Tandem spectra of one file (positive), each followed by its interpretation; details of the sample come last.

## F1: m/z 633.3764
{"ions": {"55.055": [13.78, "C4H7+"], "57.034": [13.83, "C3H5O+"], "59.049": [66.11, "C3H7O+"], "70.065": [15.45, "C4H8N+"], "72.081": [100.00, "C4H10N+"], "95.085": [8.90, "C7H11+"], "116.071": [21.35, "C5H10NO2+"], "118.086": [75.93, "C5H12NO2+"], "126.022": [39.11, "C2H8NO3S+"], "159.117": [7.80, "C12H15+"], "209.133": 10.61, "337.252": 24.32, "462.267": 58.20, "480.278": 22.25}}
Best ion formula, uncertain: C31H57N2O9S+. Estimated probability 0.62. Eluted at 222 s.

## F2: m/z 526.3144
{"ions": {"57.070": [32.32, "C4H9+"], "59.049": [11.97, "C3H7O+"], "60.045": [31.30, "C2H6NO+"], "71.086": [21.39, "C5H11+"], "72.081": [14.36, "C4H10N+"], "81.070": [11.52, "C6H9+"], "88.039": [73.05, "C3H6NO2+"], "95.086": [11.60, "C7H11+"], "98.984": [34.84, "H4O4P+"], "106.050": [27.69, "C3H8NO3+"], "118.086": [14.84, "C5H12NO2+"], "155.010": [27.54, "C3H8O5P+"], "341.305": [100.00, "C21H41O3+"], "421.269": 23.84}}
A weak lead: LPS 18:0, C24H48NO9P, [M+H]+. Estimated probability 0.69. Eluted at 227 s.

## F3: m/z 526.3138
{"ions": {"57.070": [33.62, "C4H9+"], "60.045": [16.24, "C2H6NO+"], "71.086": [20.50, "C5H11+"], "72.081": [11.17, "C4H10N+"], "85.101": [11.16, "C6H13+"], "88.039": [70.85, "C3H6NO2+"], "95.085": [15.06, "C7H11+"], "98.984": [35.52, "H4O4P+"], "106.050": [32.13, "C3H8NO3+"], "118.086": [10.61, "C5H12NO2+"], "155.010": [30.52, "C3H8O5P+"], "341.305": [100.00, "C21H41O3+"], "354.301": [12.16, "C21H40NO3+"], "421.271": [23.21, "C21H42O6P+"]}}
A weak lead: LPS 18:0, C24H48NO9P, [M+H]+. Estimated probability 0.70. Eluted at 214 s.

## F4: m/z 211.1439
{"ions": {"55.054": [9.20, "C4H7+"], "69.070": [10.31, "C5H9+"], "70.065": [62.30, "C4H8N+"], "72.081": [16.59, "C4H10N+"], "81.070": [12.01, "C6H9+"], "84.044": [14.06, "C4H6NO+"], "86.096": [46.83, "C5H12N+"], "95.085": [13.06, "C7H11+"], "98.060": [24.96, "C5H8NO+"], "137.046": 11.91, "183.113": [9.96, "C9H15N2O2+ (loss of C2H4)"], "183.149": [10.13, "C10H19N2O+ (loss of CO)"], "193.973": 12.12, "211.144": [100.00, "C11H19N2O2+ (precursor)"]}}
Likely Cyclo(proline-leucine), CC(C)CC1NC(=O)C2CCCN2C1=O or a close isomer (C11H18N2O2, [M+H]+). Estimated probability 0.84. Eluted at 229 s.
Ranked candidates for C11H18N2O2 [M+H]+: 35% Cyclo(proline-leucine), CC(C)CC1NC(=O)C2CCCN2C1=O; 65% not listed

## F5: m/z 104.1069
{"ions": {"56.050": [2.09, "C3H6N+ (loss of C2H8O)"], "58.065": [22.38, "C3H8N+ (loss of C2H6O)"], "60.081": [33.96, "C3H10N+ (loss of C2H4O)"], "61.011": 3.66, "86.060": 2.19, "86.096": [1.82, "C5H12N+ (loss of H2O)"], "87.044": 2.97, "104.107": [100.00, "C5H14NO+ (precursor)"]}}
[M]+ of C5H14NO; a weak lead is Choline, C[N+](C)(C)CCO or something close to it. Estimated probability 0.67. Eluted at 203 s.
Ranked candidates for C5H14NO [M]+: 47% Choline, C[N+](C)(C)CCO; 53% not listed

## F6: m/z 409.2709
{"ions": {"55.054": [9.45, "C4H7+"], "57.034": [9.63, "C3H5O+"], "57.070": [9.18, "C4H9+"], "59.049": [7.26, "C3H7O+"], "67.054": [5.95, "C5H7+"], "69.070": [10.99, "C5H9+"], "81.070": [11.42, "C6H9+"], "83.086": [9.72, "C6H11+"], "95.085": [8.00, "C7H11+"], "97.101": [9.56, "C7H13+"], "101.060": [5.65, "C5H9O2+"], "113.000": [100.00, "CH6O4P+"], "169.026": [78.17, "C4H10O5P+"], "184.073": 7.01}}
Likely formula C20H41O6P ([M+H]+, ion C20H42O6P+). Estimated probability 0.89. Eluted at 241 s.
Ranked candidates for C20H41O6P [M+H]+: 19% CCCCCCCCCCCCCCCC1OCC(COP(=O)(O)OC)O1 (in silico); 81% not listed

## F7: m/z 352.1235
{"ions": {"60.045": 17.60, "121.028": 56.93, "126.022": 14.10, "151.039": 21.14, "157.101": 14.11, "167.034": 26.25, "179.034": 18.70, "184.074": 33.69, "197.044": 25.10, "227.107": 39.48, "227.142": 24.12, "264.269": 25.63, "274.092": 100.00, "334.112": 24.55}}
Losses from the precursor: H2O to 334.112. Small ions: 60.045 C2H6NO+. No confident formula. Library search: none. Eluted at 220 s.

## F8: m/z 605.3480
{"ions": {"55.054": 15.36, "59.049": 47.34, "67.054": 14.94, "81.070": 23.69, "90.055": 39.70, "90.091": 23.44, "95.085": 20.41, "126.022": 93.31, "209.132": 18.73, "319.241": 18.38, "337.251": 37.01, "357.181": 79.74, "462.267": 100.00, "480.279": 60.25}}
Small ions: 95.085 C7H11+, 90.091 C4H12NO+, 90.055 C3H8NO2+, 81.070 C6H9+, 67.054 C5H7+, 59.049 C3H7O+, 55.054 C4H7+. No confident formula. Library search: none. Eluted at 220 s.

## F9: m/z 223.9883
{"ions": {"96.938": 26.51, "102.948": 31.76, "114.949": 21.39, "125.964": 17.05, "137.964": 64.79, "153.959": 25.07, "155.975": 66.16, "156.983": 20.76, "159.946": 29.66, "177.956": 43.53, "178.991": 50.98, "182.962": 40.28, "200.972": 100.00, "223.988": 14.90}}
Reads as inorganic or metal-containing ion. Estimated probability 0.80. Eluted at 243 s.

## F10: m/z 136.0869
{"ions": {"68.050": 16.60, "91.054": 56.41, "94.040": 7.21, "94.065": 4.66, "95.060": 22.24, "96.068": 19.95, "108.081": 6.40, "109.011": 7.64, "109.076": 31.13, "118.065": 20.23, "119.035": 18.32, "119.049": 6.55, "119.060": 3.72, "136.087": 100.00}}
Composition C7H10N3+; not identified further. Eluted at 226 s.

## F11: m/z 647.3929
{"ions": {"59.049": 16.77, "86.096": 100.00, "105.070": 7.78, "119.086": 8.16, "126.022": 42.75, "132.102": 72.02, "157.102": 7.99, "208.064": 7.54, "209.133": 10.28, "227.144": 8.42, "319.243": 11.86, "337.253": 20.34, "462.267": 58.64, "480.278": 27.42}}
Small ions: 157.102 C12H13+, 132.102 C6H14NO2+, 119.086 C9H11+, 105.070 C8H9+, 86.096 C5H12N+, 59.049 C3H7O+. Commonly read as 86.096 (leucine or isoleucine immonium), though other structures fit. No confident formula. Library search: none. Eluted at 206 s.

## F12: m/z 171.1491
{"ions": {"55.055": [7.94, "C4H7+"], "72.044": [36.04, "C3H6NO+ (loss of C6H13N)"], "72.081": [6.09, "C4H10N+ (loss of C5H9NO)"], "83.086": [8.38, "C6H11+ (loss of C3H8N2O)"], "84.044": [100.00, "C4H6NO+ (loss of C5H13N)"], "89.071": [30.98, "C3H9N2O+ (loss of C6H10)"], "130.050": 72.61, "171.149": [36.30, "C9H19N2O+ (precursor)"]}}
Likely formula C9H18N2O ([M+H]+, ion C9H19N2O+). Estimated probability 0.79. Eluted at 200 s.

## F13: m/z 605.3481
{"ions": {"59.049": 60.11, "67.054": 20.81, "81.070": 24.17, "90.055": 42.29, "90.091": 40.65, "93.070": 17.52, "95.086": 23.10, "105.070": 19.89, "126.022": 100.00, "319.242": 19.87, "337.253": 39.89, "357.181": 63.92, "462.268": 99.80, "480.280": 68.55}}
Small ions: 105.070 C8H9+, 95.086 C7H11+, 93.070 C7H9+, 90.091 C4H12NO+, 90.055 C3H8NO2+, 81.070 C6H9+, 67.054 C5H7+, 59.049 C3H7O+. No confident formula. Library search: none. Eluted at 209 s.

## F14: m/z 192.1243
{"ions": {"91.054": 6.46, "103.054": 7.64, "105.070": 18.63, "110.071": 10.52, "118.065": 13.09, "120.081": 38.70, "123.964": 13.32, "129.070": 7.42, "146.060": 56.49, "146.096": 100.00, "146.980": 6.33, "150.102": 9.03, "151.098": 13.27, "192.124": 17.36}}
Best ion formula, uncertain: C9H14N5+. This scan alone may not settle the call. Eluted at 222 s.

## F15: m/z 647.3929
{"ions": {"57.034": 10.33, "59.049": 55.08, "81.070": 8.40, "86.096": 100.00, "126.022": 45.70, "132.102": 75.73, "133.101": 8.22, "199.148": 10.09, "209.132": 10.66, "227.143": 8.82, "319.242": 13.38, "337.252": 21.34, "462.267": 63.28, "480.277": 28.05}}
Small ions: 133.101 C10H13+, 132.102 C6H14NO2+, 86.096 C5H12N+, 81.070 C6H9+, 59.049 C3H7O+, 57.034 C3H5O+. Commonly read as 86.096 (leucine or isoleucine immonium), though other structures fit. No confident formula. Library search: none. Eluted at 219 s.

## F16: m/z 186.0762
{"ions": {"70.065": [25.46, "C4H8N+"], "72.081": [28.34, "C4H10N+"], "84.044": [67.38, "C4H6NO+"], "84.081": [31.20, "C5H10N+"], "96.044": [34.50, "C5H6NO+ (loss of C3H6O3)"], "98.060": [46.22, "C5H8NO+ (loss of C3H4O3)"], "99.055": 24.05, "126.055": [79.05, "C6H8NO2+ (loss of C2H4O2)"], "138.055": [78.61, "C7H8NO2+ (loss of CH4O2)"], "140.071": [36.21, "C7H10NO2+ (loss of CH2O2)"], "140.143": 100.00, "144.066": [68.02, "C6H10NO3+ (loss of C2H2O)"], "169.061": 27.03, "186.076": [38.23, "C8H12NO4+ (precursor)"]}}
Likely formula C8H15NO6 ([M+H-2H2O]+, ion C8H12NO4+). Estimated probability 0.89. Eluted at 211 s.
Ranked candidates: 23% N-acetylglucosamine, CC(=O)NC1C(O)OC(CO)C(O)C1O as [M+H-2H2O]+; 18% N-Acetyl-D-Mannosamine, CC(=O)NC(C=O)C(O)C(O)C(O)CO as [M+H-2H2O]+; 6% CC(=O)NC1C2OCC(O2)C(O)C1O as [M+H-H2O]+; 3% 2-Acetamidoglucal, CC(=O)NC1=COC(CO)C(O)C1O as [M+H-H2O]+; 50% not listed

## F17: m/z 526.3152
{"ions": {"57.070": [33.40, "C4H9+"], "60.045": [14.71, "C2H6NO+"], "71.086": [23.05, "C5H11+"], "81.070": [11.92, "C6H9+"], "85.101": [11.20, "C6H13+"], "88.039": [76.22, "C3H6NO2+"], "95.086": [14.82, "C7H11+"], "98.984": [35.50, "H4O4P+"], "104.107": [8.56, "C5H14NO+"], "106.050": [32.76, "C3H8NO3+"], "155.010": [29.10, "C3H8O5P+"], "341.305": [100.00, "C21H41O3+"], "354.300": [10.42, "C21H40NO3+"], "421.271": [22.92, "C21H42O6P+"]}}
A weak lead: LPS 18:0, C24H48NO9P, [M+H]+. Estimated probability 0.69. Eluted at 203 s.

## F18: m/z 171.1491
{"ions": {"55.055": [18.97, "C4H7+"], "72.044": [93.55, "C3H6NO+ (loss of C6H13N)"], "72.081": [9.27, "C4H10N+ (loss of C5H9NO)"], "83.085": [23.62, "C6H11+ (loss of C3H8N2O)"], "84.044": [81.40, "C4H6NO+ (loss of C5H13N)"], "86.096": [6.94, "C5H12N+ (loss of C4H7NO)"], "89.071": [85.45, "C3H9N2O+ (loss of C6H10)"], "94.061": 4.86, "130.050": 59.57, "171.149": [100.00, "C9H19N2O+ (precursor)"]}}
Best ion formula, uncertain: C9H19N2O+. Estimated probability 0.57. Eluted at 244 s.

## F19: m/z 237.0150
{"ions": {"61.011": [59.72, "C2H5S+"], "86.006": [12.72, "C3H4NS+"], "152.016": [28.64, "C7H6NOS+ (loss of C3H3NS)"], "177.012": [71.34, "C8H5N2OS+ (loss of C2H4S)"], "191.027": [4.66, "C9H7N2OS+ (loss of CH2S)"], "237.015": [100.00, "C10H9N2OS2+ (precursor)"]}}
Tentatively 2-(4,5-dihydro-1,3-thiazol-2-yl)-1,3-benzothiazol-6-ol, Oc1ccc2nc(C3=NCCS3)sc2c1 (C10H8N2OS2, [M+H]+). Estimated probability 0.52. Eluted at 215 s.
Ranked candidates for C10H8N2OS2 [M+H]+: 52% 2-(4,5-dihydro-1,3-thiazol-2-yl)-1,3-benzothiazol-6-ol, Oc1ccc2nc(C3=NCCS3)sc2c1; 4% 2-(4,5-dihydro-1,3-thiazol-2-yl)-1,2-benzothiazol-3-one, O=c1c2ccccc2sn1C1=NCCS1; 4% 2-(4,5-dihydro-1,3-thiazol-2-yl)-1,3-benzothiazol-4-ol, Oc1cccc2sc(C3=NCCS3)nc12; 40% not listed

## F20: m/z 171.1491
{"ions": {"55.055": [11.49, "C4H7+"], "72.044": [50.78, "C3H6NO+ (loss of C6H13N)"], "72.081": [7.85, "C4H10N+ (loss of C5H9NO)"], "83.086": [12.93, "C6H11+ (loss of C3H8N2O)"], "84.044": [100.00, "C4H6NO+ (loss of C5H13N)"], "86.096": [4.20, "C5H12N+ (loss of C4H7NO)"], "89.071": [46.92, "C3H9N2O+ (loss of C6H10)"], "130.050": 70.90, "171.149": [52.49, "C9H19N2O+ (precursor)"]}}
Best ion formula, uncertain: C9H19N2O+. Estimated probability 0.57. Eluted at 211 s.

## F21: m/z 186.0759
{"ions": {"70.065": [19.67, "C4H8N+"], "72.081": [33.76, "C4H10N+"], "84.044": [44.53, "C4H6NO+"], "84.081": [24.66, "C5H10N+"], "86.097": [17.44, "C5H12N+ (loss of C3O4)"], "96.044": [29.13, "C5H6NO+ (loss of C3H6O3)"], "98.060": [27.47, "C5H8NO+ (loss of C3H4O3)"], "126.055": [52.98, "C6H8NO2+ (loss of C2H4O2)"], "138.055": [46.09, "C7H8NO2+ (loss of CH4O2)"], "140.071": [22.62, "C7H10NO2+ (loss of CH2O2)"], "140.143": 100.00, "144.065": [51.32, "C6H10NO3+ (loss of C2H2O)"], "169.061": 19.51, "186.076": [25.12, "C8H12NO4+ (precursor)"]}}
Composition C8H12NO4+; not identified further. Estimated probability 1.00. Eluted at 221 s.
Ranked candidates: 8% CC(=O)NC1C2OCC(O2)C(O)C1O as [M+H-H2O]+; 3% N-Acetyl-D-Mannosamine, CC(=O)NC(C=O)C(O)C(O)C(O)CO as [M+H-2H2O]+; 89% not listed

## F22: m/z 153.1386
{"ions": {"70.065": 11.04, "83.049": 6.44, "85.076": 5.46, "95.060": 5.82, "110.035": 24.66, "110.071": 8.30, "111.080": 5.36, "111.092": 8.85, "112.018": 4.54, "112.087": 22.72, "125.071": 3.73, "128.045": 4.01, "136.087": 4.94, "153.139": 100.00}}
Best ion formula, uncertain: C9H17N2+. Eluted at 214 s.

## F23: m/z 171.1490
{"ions": {"55.055": [16.19, "C4H7+"], "72.044": [84.47, "C3H6NO+ (loss of C6H13N)"], "72.081": [9.12, "C4H10N+ (loss of C5H9NO)"], "83.085": [22.72, "C6H11+ (loss of C3H8N2O)"], "84.044": [100.00, "C4H6NO+ (loss of C5H13N)"], "86.096": [4.71, "C5H12N+ (loss of C4H7NO)"], "89.071": [70.41, "C3H9N2O+ (loss of C6H10)"], "94.061": 4.20, "130.050": 70.90, "171.149": [89.06, "C9H19N2O+ (precursor)"]}}
Best ion formula, uncertain: C9H19N2O+. Estimated probability 0.57. Eluted at 223 s.

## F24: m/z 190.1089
{"ions": {"67.029": [19.89, "C3H3N2+"], "80.050": [18.84, "C5H6N+"], "103.956": 25.54, "105.070": 45.75, "108.056": [22.57, "C5H6N3+ (loss of C4H6N2)"], "110.071": [25.90, "C5H8N3+ (loss of C4H4N2)"], "121.966": 75.63, "122.071": [28.00, "C6H8N3+ (loss of C3H4N2)"], "144.982": 38.62, "148.087": [33.86, "C8H10N3+ (loss of CH2N2)"], "149.082": [74.95, "C7H9N4+ (loss of C2H3N)"], "150.090": [38.67, "C7H10N4+•"], "173.082": [21.64, "C9H9N4+ (loss of NH3)"], "190.110": [100.00, "C9H12N5+ (precursor)"]}}
Composition C9H12N5+; not identified further. This scan alone may not settle the call. Estimated probability 0.97. Eluted at 245 s.

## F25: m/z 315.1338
{"ions": {"67.054": [7.07, "C5H7+"], "69.070": [5.42, "C5H9+"], "81.070": [9.50, "C6H9+"], "95.086": [7.87, "C7H11+"], "199.123": [6.34, "C13H15N2+"], "210.091": [7.26, "C14H12NO+"], "212.093": [4.82, "C10H14NO4+"], "227.083": 6.21, "227.118": [22.91, "C14H15N2O+ (loss of C3H4O3)"], "240.089": 9.31, "255.113": [100.00, "C15H15N2O2+ (loss of C2H4O2)"], "279.233": 9.59, "283.108": [14.81, "C16H15N2O3+ (loss of CH4O)"], "315.133": [17.59, "C17H19N2O4+ (precursor)"]}}
Likely formula C17H18N2O4 ([M+H]+, ion C17H19N2O4+). Estimated probability 0.80. Eluted at 210 s.

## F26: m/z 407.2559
{"ions": {"57.034": [6.14, "C3H5O+"], "57.070": [9.86, "C4H9+"], "59.049": [5.78, "C3H7O+"], "67.054": [5.92, "C5H7+"], "71.086": [7.20, "C5H11+"], "81.070": [8.54, "C6H9+"], "84.044": 14.79, "95.085": [6.73, "C7H11+"], "113.000": [85.94, "CH6O4P+"], "126.055": 15.49, "169.026": [100.00, "C4H10O5P+"], "184.073": 16.98, "204.087": 8.32, "353.246": [9.64, "C17H38O5P+ (loss of C3H2O)"]}}
Likely formula C20H39O6P ([M+H]+, ion C20H40O6P+). Estimated probability 0.78. Eluted at 229 s.
Ranked candidates: 16% CCCCCCCCCCCCCCCC(=O)OCC1COP(=O)(OC)O1 as [M+H]+ (in silico); 9% CCCCCCCCCCCCCCCC(=O)OCC(O)COP(=O)(O)OC as [M+H-H2O]+; 75% not listed

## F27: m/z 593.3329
{"ions": {"59.049": [33.50, "C3H7O+"], "136.076": [9.64, "C8H10NO+"], "164.071": [13.06, "C9H10NO2+"], "211.123": [11.71, "C14H15N2+"], "212.131": 8.42, "225.139": [11.55, "C15H17N2+"], "270.136": 7.49, "271.144": [9.63, "C16H19N2O2+"], "285.160": [40.28, "C17H21N2O2+"], "306.278": 7.47, "343.165": [51.32, "C19H23N2O4+"], "344.173": [100.00, "C19H24N2O4+•"], "468.247": 9.35, "593.330": [48.66, "C33H45N4O6+ (precursor)"]}}
Likely formula C33H44N4O6 ([M+H]+, ion C33H45N4O6+). Estimated probability 0.73. Eluted at 231 s.
Ranked candidates for C33H44N4O6 [M+H]+: 17% CCC1=C(C)C(CC2=NC(=Cc3[nH]c(CC4NC(=O)C(C)C4CC)c(C)c3CCC(=O)O)C(CCC(=O)O)=C2C)NC1=O (in silico); 83% not listed

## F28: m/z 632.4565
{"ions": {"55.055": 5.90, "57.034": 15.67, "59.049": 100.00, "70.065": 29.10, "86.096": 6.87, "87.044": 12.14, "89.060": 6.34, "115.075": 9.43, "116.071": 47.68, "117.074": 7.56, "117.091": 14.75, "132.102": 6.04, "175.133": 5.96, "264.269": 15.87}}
Small ions: 132.102 C6H14NO2+, 117.091 C6H13O2+, 116.071 C5H10NO2+, 115.075 C6H11O2+, 89.060 C4H9O2+, 87.044 C4H7O2+, 86.096 C5H12N+, 70.065 C4H8N+, 59.049 C3H7O+, 57.034 C3H5O+, 55.055 C4H7+. Commonly read as 70.065 (proline immonium), though other structures fit. Candidate ion formulas, none certain: C34H66NO7S+ (90% of fragment height). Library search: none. Eluted at 230 s.

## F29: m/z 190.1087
{"ions": {"103.956": 23.77, "105.070": 50.34, "108.056": [21.22, "C5H6N3+ (loss of C4H6N2)"], "110.071": [21.39, "C5H8N3+ (loss of C4H4N2)"], "121.966": 81.05, "122.071": [33.01, "C6H8N3+ (loss of C3H4N2)"], "144.982": 52.25, "148.087": [23.55, "C8H10N3+ (loss of CH2N2)"], "149.082": [68.16, "C7H9N4+ (loss of C2H3N)"], "150.090": [37.99, "C7H10N4+•"], "162.055": 21.90, "163.098": [19.62, "C8H11N4+ (loss of HCN)"], "173.082": [23.71, "C9H9N4+ (loss of NH3)"], "190.110": [100.00, "C9H12N5+ (precursor)"]}}
Composition C9H12N5+; not identified further. This scan alone may not settle the call. Estimated probability 0.96. Eluted at 227 s.

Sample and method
Species: Mus musculus
Acquired on: Q Exactive
Run details: time: 12 days post infection; material: small intestine contents; method: C8 reverse phase, positive mode, Q Exactive ddMS2; treatment: Trypanosoma cruzi infection
Dataset: Mice GIMap Small-Intestine Positive
Repository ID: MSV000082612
